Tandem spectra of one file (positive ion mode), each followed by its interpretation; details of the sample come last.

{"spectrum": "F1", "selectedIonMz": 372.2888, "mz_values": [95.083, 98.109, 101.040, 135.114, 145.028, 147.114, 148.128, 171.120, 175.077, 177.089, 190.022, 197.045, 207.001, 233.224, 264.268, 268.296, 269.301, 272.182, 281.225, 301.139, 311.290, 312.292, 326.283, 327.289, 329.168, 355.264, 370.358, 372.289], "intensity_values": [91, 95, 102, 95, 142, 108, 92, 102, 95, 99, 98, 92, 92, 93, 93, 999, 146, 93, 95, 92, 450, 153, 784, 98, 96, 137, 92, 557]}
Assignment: Neutral losses: NH3 to 355.264, CH2O2 to 326.283. Tentative composition C24H38NO2+. Much of the strong signal is not assigned to this ion. RT = 8.2 min

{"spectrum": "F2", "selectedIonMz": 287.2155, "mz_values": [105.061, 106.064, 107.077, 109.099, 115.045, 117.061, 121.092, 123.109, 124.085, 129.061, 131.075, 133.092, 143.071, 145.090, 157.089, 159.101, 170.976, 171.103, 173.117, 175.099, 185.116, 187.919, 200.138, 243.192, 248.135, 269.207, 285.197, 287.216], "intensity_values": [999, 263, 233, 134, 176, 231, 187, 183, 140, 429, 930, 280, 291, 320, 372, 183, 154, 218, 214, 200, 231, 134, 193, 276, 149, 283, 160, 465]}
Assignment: Candidate ion formulas, none certain: C15H31N2OS+ (53% of fragment height). The first would be C15H30N2OS as [M+H]+. RT = 8.7 min

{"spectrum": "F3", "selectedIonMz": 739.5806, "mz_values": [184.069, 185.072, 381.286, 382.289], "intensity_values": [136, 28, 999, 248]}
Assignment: Candidate ion formulas, none certain: C42H79N2O8+ (96% of fragment height). RT = 9.3 min

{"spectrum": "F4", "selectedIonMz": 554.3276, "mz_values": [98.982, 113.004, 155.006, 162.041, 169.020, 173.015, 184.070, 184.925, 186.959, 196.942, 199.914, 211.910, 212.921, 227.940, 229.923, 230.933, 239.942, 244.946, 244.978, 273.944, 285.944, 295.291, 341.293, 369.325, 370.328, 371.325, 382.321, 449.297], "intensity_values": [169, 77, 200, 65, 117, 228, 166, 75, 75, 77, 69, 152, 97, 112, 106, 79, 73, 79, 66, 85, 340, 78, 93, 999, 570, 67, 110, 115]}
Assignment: Unassigned. RT = 7.6 min

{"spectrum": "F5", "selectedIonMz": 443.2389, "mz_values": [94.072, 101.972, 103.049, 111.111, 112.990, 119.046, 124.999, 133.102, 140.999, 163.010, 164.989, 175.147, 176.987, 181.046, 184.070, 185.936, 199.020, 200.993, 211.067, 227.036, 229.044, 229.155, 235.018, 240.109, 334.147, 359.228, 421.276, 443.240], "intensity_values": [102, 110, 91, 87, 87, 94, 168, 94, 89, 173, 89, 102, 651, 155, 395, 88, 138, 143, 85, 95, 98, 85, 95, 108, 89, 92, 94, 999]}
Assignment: Low-mass fragments fit 133.102 C10H13+, 103.049 C3H7N2O2+. RT = 8.1 min

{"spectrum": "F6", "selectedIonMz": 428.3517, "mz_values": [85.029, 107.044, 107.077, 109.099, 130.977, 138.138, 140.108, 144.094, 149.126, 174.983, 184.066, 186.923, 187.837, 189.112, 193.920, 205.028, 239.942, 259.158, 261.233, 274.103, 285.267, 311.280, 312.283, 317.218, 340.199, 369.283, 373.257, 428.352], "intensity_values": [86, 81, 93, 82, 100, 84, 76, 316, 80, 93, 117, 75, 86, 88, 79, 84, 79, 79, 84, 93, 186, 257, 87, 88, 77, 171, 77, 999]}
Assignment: Tentative composition C28H46NO2+. RT = 7.6 min

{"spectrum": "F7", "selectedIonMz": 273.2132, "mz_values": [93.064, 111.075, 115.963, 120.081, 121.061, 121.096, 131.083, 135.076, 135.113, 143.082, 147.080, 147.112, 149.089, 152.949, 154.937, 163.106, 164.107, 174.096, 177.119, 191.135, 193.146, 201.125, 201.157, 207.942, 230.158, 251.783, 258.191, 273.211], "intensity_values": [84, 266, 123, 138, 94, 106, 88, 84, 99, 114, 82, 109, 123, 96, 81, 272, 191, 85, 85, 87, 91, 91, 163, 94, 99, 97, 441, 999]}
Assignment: Low-mass fragments fit 163.106 C6H15N2O3+, 121.096 C4H13N2O2+. RT = 8.3 min

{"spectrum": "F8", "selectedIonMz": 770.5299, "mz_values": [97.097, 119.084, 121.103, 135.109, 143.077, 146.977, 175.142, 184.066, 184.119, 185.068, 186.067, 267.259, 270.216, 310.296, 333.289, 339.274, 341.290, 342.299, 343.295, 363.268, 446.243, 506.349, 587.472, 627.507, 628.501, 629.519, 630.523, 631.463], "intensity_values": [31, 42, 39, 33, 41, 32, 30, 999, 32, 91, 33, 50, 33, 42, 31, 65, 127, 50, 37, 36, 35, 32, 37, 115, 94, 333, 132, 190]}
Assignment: Tentative composition C42H77NO9P+. RT = 9.8 min

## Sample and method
Organism or sample type: Homo sapiens
Mass spectrometer: maXis
Method: organic extract, maXis
Material: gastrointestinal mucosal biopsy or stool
Dataset: Human dataset
MassIVE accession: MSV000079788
